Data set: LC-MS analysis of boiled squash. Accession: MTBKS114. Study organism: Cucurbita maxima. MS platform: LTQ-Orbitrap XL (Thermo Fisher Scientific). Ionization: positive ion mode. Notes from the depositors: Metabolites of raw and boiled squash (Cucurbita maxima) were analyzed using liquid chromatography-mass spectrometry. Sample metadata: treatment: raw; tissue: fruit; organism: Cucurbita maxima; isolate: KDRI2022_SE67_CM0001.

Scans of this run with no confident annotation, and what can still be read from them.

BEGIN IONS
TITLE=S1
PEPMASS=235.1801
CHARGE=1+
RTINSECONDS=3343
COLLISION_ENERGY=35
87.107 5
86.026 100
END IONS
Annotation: Best ion formula, uncertain: C14H23N2O+. Much of the strong signal is not assigned to this ion.

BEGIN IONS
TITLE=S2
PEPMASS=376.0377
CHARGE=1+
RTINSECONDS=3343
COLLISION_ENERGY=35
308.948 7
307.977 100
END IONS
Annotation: Reads as inorganic or metal-containing ion. This scan alone may not settle the call.

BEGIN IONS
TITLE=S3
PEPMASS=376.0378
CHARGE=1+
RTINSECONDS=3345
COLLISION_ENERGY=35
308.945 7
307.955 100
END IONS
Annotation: Reads as inorganic or metal-containing ion. This scan alone may not settle the call.

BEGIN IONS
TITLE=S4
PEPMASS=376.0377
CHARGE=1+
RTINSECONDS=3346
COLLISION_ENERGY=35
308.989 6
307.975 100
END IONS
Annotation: Reads as inorganic or metal-containing ion. This scan alone may not settle the call.

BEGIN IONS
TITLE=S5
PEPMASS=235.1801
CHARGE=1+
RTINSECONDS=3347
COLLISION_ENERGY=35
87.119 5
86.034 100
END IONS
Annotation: Best ion formula, uncertain: C14H23N2O+. Much of the strong signal is not assigned to this ion.

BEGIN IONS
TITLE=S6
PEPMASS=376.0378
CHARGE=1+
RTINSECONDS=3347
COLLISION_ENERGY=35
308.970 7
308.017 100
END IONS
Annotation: Reads as inorganic or metal-containing ion. This scan alone may not settle the call.

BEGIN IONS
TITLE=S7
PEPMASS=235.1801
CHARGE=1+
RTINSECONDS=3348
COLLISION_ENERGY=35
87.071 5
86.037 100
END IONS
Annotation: Best ion formula, uncertain: C14H23N2O+. Much of the strong signal is not assigned to this ion.

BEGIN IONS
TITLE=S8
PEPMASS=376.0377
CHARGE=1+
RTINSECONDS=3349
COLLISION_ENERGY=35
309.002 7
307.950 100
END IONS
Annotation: Reads as inorganic or metal-containing ion. This scan alone may not settle the call.

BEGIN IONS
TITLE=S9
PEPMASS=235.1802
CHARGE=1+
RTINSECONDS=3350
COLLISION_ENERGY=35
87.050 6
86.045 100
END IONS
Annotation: Best ion formula, uncertain: C14H23N2O+. Much of the strong signal is not assigned to this ion.

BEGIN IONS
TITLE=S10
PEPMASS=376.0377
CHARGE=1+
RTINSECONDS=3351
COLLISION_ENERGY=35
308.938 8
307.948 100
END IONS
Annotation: Reads as inorganic or metal-containing ion. This scan alone may not settle the call.

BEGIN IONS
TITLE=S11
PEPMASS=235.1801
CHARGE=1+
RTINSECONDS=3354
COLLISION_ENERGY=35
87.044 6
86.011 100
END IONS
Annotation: Best ion formula, uncertain: C14H23N2O+. Much of the strong signal is not assigned to this ion.

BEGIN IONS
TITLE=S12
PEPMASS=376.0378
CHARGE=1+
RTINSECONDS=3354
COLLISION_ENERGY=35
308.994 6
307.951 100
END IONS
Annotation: Reads as inorganic or metal-containing ion. This scan alone may not settle the call.

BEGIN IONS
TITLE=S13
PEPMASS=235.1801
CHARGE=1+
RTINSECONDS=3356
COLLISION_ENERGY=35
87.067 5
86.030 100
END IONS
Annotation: Best ion formula, uncertain: C14H23N2O+. Much of the strong signal is not assigned to this ion.

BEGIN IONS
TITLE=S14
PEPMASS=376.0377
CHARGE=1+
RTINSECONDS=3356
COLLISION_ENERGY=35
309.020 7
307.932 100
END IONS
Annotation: Reads as inorganic or metal-containing ion. This scan alone may not settle the call.

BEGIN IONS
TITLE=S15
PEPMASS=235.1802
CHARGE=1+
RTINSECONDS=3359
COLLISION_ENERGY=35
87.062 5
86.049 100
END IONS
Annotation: Best ion formula, uncertain: C14H23N2O+. Much of the strong signal is not assigned to this ion.

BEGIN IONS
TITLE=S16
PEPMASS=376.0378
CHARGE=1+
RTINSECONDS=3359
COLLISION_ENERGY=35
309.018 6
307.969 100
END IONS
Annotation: Reads as inorganic or metal-containing ion. This scan alone may not settle the call.
